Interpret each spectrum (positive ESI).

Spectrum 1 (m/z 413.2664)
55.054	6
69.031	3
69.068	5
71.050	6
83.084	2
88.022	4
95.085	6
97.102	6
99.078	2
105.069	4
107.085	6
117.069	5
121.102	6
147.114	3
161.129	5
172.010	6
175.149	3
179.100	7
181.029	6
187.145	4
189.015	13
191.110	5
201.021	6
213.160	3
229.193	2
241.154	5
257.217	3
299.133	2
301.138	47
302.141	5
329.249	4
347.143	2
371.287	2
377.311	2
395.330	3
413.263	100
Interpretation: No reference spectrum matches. Formula: undetermined. By mass alone: 121.102 C9H13+, 117.069 C9H9+, 107.085 C8H11+, 105.069 C8H9+, 95.085 C7H11+, 55.054 C4H7+.

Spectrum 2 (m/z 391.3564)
43.055	11	C3H7+
55.054	4	C4H7+
57.070	16	C4H9+
65.038	5	C5H5+
67.054	17	C5H7+
69.070	9	C5H9+
71.086	23	C5H11+
81.070	46	C6H9+
83.085	9	C6H11+
85.063	4
95.085	31	C7H11+
97.100	6	C7H13+
109.102	20	C8H13+
123.116	10	C9H15+
135.115	5
137.134	10
149.023	100
150.026	7
151.109	4
151.148	8	C11H19+
159.115	5
161.130	4
167.033	5
177.124	4
181.119	4
265.210	7
279.228	6
321.278	5	C21H37O2+
350.242	5
391.356	46	C26H47O2+ precursor
Interpretation: The ion is C26H47O2+. Class: Fatty Acyls.

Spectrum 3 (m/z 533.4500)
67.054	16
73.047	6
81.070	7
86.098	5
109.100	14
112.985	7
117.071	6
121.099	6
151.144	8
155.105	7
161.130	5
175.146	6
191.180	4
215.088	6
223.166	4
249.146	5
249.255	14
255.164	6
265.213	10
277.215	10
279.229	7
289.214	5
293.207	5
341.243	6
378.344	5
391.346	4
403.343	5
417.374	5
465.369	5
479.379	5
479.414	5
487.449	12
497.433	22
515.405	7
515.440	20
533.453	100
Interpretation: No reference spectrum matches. Formula: undetermined. Neutral losses: H2O to 515.440. By mass alone: 81.070 C6H9+, 67.054 C5H7+.

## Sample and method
Source: Homo sapiens
Mass spectrometer: 6545 Q-TOF LC/MS
Project: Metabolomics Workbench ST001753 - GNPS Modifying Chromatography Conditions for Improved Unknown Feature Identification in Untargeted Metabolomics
